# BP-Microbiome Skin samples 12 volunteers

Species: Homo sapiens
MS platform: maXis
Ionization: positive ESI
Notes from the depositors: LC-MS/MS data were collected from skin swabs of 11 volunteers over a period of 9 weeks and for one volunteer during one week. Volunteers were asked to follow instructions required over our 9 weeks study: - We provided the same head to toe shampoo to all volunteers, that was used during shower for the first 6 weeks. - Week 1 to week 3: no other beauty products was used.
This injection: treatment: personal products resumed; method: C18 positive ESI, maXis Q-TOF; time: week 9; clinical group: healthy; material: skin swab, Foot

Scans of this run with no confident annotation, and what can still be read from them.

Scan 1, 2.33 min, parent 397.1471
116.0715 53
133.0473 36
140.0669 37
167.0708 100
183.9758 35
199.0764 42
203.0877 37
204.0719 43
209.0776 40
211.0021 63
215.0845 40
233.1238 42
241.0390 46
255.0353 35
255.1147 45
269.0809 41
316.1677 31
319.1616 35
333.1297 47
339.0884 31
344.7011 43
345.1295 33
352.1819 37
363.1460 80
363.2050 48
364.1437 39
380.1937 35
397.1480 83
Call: Precursor loses CH2O2 + H2O to 333.1297. Low-mass fragments fit 116.0715 C5H10NO2+.

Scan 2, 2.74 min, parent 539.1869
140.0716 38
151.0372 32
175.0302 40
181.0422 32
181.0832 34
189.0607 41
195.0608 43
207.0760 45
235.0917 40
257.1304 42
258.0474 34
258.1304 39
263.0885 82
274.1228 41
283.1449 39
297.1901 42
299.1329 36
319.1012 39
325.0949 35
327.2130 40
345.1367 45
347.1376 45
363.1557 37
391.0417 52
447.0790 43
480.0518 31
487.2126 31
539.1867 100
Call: Precursor loses C6H8O6 to 363.1557. Low-mass fragments fit 140.0716 C7H10NO2+.

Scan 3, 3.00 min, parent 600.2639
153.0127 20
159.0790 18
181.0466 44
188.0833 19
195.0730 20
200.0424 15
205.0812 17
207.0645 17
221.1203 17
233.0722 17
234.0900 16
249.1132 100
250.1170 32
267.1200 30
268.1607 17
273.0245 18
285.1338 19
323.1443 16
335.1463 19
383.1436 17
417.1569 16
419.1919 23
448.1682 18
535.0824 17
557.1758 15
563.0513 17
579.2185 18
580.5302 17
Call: Tentatively Lyoniresinol 9'-glucoside, COc1cc(C2c3c(cc(OC)c(O)c3OC)CC(CO)C2COC2OC(CO)C(O)C(O)C2O)cc(OC)c1O or a related isomer (C28H38O13, [M+NH4]+). Estimated probability 0.52.
Assigned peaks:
419.1919 C19H31O10+
417.1569 C15H29O13+
335.1463 C18H23O6+
323.1443 C24H19O+
285.1338 C14H21O6+
273.0245 C10H9O9+
267.1200 C14H19O5+
249.1132 C14H17O4+
234.0900 C16H12NO+
207.0645 C11H11O4+
159.0790 C11H11O+
Structure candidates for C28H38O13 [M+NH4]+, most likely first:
Lyoniresinol 9'-glucoside, COc1cc(C2c3c(cc(OC)c(O)c3OC)CC(CO)C2COC2OC(CO)C(O)C(O)C2O)cc(OC)c1O: 0.24
5,5'-Dimethoxylariciresinol 4-O-glucoside, COc1cc(CC2COC(c3cc(OC)c(OC4OC(CO)C(O)C(O)C4O)c(OC)c3)C2CO)cc(OC)c1O: 0.03
none of these: 0.73
